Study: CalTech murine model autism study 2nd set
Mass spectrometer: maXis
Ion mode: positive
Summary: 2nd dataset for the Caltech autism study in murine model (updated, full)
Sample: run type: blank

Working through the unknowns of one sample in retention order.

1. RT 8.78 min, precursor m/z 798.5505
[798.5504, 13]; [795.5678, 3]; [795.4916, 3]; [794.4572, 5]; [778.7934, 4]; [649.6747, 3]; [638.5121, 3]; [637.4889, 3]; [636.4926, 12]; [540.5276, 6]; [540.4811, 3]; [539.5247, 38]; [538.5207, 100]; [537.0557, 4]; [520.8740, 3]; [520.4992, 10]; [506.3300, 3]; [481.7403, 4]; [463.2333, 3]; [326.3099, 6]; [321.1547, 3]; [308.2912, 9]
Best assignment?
C40H81NO12P+; most likely C40H80NO12P as [M+H]+. No structure assigned. Class: Sphingolipids.
Assigned peaks: 798.5504 precursor; 636.4926 C34H71NO7P+; 538.5207 C34H68NO3+

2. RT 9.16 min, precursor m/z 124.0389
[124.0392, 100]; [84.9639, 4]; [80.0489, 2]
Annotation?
Ion formula probably C6H6NO2+. This scan alone may not settle the call.

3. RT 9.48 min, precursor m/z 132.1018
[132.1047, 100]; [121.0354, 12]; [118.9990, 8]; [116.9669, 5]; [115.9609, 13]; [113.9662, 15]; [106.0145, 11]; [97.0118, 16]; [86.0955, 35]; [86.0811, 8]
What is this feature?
Mass differences fit CH2O2 to 86.0955.

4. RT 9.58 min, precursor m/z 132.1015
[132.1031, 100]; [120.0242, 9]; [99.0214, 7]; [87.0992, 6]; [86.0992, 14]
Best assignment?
Ion formula C6H14NO2+; adduct and structure open.

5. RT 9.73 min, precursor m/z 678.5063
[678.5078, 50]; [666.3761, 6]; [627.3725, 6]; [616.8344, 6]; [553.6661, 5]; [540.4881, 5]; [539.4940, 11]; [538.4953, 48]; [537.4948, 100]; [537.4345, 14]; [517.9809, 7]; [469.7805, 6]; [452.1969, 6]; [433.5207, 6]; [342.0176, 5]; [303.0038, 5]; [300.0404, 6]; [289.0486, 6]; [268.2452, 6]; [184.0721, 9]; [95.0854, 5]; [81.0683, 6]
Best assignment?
Ion formula C36H73NO8P+; adduct and structure open.

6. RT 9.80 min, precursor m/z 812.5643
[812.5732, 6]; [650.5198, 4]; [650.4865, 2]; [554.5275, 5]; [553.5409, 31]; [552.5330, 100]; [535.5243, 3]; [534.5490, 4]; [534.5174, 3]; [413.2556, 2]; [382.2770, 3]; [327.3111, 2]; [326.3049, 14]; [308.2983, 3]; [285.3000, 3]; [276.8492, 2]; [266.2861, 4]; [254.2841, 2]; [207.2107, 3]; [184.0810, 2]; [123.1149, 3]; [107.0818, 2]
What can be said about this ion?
C41H83NO12P+; most likely C41H82NO12P as [M+H]+. No structure assigned.
Assigned peaks: 812.5732 precursor; 650.5198 C35H72NO9+; 552.5330 C35H70NO3+; 326.3049 C20H40NO2+

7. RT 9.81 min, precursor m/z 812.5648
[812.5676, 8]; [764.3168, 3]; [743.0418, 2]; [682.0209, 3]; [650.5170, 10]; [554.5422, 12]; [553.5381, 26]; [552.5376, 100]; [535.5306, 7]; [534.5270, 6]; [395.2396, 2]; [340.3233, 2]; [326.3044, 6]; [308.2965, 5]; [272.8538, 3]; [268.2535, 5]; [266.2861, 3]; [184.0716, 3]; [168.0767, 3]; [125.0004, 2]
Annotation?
C41H83NO12P+; most likely C41H82NO12P as [M+H]+. No structure assigned.
Assigned peaks: 812.5676 precursor; 650.5170 C35H73NO7P+; 552.5376 C35H70NO3+; 534.5270 C35H68NO2+; 326.3044 C20H40NO2+; 308.2965 C20H38NO+

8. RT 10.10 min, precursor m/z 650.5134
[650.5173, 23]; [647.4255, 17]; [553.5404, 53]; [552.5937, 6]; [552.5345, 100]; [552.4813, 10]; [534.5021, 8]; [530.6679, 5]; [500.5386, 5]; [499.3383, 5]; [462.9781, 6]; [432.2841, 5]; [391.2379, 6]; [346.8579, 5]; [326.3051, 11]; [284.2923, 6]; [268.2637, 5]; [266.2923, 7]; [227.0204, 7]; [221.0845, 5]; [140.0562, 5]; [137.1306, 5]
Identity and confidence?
Ion formula probably C35H73NO7P+.
Assigned peaks: 650.5173 precursor; 552.5345 C35H70NO3+ (H3PO4 lost); 534.5021 C31H69NO3P+; 326.3051 C20H40NO2+; 268.2637 C17H34NO+

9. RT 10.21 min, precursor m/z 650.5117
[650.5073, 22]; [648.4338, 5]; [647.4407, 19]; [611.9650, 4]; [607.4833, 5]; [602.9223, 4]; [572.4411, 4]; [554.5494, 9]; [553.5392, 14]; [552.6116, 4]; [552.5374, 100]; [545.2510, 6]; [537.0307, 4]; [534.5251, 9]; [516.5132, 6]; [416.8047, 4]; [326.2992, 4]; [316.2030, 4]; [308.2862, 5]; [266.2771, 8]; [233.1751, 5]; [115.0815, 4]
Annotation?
Ion formula probably C35H73NO7P+.
Assigned peaks: 650.5073 precursor; 554.5494 C35H72NO3+ (HO4P lost); 552.5374 C35H70NO3+ (H3PO4 lost); 233.1751 C12H25O4+

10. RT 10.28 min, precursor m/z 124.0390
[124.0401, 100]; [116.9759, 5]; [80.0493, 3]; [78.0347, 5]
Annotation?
C6H6NO2+; most likely C6H5NO2 as [M+H]+. No structure assigned.
Chance of each structure for C6H5NO2 [M+H]+: nicotinic acid, O=C(O)c1cccnc1 32%; Picolinic acid, O=C(O)c1ccccn1 9%; Isonicotinic acid, O=C(O)c1ccncc1 8%; not listed 51%
Assigned peaks: 124.0401 precursor; 80.0493 C5H6N+ (CO2 lost); 78.0347 C5H4N+ (CH2O2 lost)

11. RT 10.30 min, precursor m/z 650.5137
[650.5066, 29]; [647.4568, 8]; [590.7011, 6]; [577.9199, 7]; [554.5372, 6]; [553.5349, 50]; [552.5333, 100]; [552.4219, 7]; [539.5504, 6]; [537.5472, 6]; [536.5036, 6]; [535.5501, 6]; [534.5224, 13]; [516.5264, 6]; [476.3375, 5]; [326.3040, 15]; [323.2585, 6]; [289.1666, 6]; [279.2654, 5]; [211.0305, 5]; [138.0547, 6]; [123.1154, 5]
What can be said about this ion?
Ion formula probably C35H73NO7P+. This scan alone may not settle the call.
Assigned peaks: 650.5066 precursor; 552.5333 C35H70NO3+ (H3PO4 lost); 552.4219 C32H59NO4P+ (C3H14O3 lost); 536.5036 C34H66NO3+; 326.3040 C20H40NO2+; 323.2585 C20H35O3+; 138.0547 C7H8NO2+

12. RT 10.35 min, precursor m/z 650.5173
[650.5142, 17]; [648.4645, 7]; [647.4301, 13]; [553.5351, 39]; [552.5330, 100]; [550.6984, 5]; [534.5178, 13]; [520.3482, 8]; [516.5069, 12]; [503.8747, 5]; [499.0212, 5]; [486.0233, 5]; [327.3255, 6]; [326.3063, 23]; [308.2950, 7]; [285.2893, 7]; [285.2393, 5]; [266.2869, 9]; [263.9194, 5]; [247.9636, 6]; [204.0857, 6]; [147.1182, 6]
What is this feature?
Ion formula probably C35H73NO7P+. This scan alone may not settle the call.
Assigned peaks: 650.5142 precursor; 552.5330 C35H70NO3+ (H3PO4 lost); 327.3255 C21H43O2+; 326.3063 C20H40NO2+; 308.2950 C20H38NO+; 147.1182 C11H15+

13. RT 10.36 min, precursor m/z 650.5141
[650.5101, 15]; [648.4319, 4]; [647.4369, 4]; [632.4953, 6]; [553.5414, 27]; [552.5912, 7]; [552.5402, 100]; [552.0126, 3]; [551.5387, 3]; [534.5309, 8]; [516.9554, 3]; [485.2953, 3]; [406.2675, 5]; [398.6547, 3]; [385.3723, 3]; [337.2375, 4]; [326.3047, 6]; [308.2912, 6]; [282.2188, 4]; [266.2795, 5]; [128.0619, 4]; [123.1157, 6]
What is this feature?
Ion formula probably C35H73NO7P+.
Assigned peaks: 650.5101 precursor; 552.5402 C35H70NO3+ (H3PO4 lost); 326.3047 C20H40NO2+

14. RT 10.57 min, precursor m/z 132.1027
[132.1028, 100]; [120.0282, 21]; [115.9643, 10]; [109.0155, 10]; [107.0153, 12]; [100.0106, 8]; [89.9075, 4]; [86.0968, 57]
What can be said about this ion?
Ion formula C6H14NO2+; adduct and structure open. This scan alone may not settle the call.

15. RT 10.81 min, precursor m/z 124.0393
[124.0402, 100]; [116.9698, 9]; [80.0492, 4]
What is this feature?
Ion formula probably C6H6NO2+. This scan alone may not settle the call.

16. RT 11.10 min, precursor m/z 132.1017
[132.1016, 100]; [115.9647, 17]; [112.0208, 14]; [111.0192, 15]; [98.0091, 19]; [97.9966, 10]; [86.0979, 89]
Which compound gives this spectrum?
Ion formula C6H14NO2+; adduct and structure open. This scan alone may not settle the call.

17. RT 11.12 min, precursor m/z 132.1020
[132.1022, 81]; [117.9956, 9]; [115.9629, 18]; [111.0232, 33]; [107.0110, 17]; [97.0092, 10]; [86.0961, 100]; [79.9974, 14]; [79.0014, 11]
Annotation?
C6H14NO2+; most likely C6H13NO2 as [M+H]+. No structure assigned.

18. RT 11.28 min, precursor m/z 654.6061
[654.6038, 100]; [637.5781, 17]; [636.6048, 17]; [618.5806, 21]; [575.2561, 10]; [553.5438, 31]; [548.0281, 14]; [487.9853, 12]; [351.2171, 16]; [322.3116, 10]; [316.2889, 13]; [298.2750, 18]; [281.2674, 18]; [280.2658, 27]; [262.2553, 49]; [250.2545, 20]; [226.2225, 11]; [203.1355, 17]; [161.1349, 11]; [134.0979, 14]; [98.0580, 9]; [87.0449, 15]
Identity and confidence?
Ion formula probably C40H80NO5+.

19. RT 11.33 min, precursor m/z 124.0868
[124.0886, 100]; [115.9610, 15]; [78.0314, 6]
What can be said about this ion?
Ion formula C6H10N3+; adduct and structure open. This scan alone may not settle the call.

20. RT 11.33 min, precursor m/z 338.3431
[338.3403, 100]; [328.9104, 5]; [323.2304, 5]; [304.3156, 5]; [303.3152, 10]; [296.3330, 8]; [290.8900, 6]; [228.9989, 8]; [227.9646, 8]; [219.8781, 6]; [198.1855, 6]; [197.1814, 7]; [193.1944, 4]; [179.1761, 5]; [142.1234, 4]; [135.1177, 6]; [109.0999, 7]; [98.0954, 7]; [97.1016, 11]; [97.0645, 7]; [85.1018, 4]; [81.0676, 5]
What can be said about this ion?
Ion formula probably C22H44NO+.

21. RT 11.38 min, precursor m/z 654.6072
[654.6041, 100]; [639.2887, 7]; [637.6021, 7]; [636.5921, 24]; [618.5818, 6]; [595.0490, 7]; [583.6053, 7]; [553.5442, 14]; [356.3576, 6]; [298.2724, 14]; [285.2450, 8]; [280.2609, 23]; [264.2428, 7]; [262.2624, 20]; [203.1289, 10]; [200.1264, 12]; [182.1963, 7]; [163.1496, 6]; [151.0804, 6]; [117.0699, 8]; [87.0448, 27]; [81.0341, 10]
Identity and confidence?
A weak lead: Cer 40:1;O4, C40H79NO5, [M+H]+.

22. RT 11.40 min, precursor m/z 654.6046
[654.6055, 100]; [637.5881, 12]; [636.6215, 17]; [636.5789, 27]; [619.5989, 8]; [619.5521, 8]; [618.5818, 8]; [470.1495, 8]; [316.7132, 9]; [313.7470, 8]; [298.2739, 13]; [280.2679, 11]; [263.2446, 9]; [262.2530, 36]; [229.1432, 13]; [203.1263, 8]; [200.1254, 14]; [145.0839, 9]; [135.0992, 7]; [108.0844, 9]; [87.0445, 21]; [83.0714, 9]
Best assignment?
Ion formula probably C40H80NO5+.
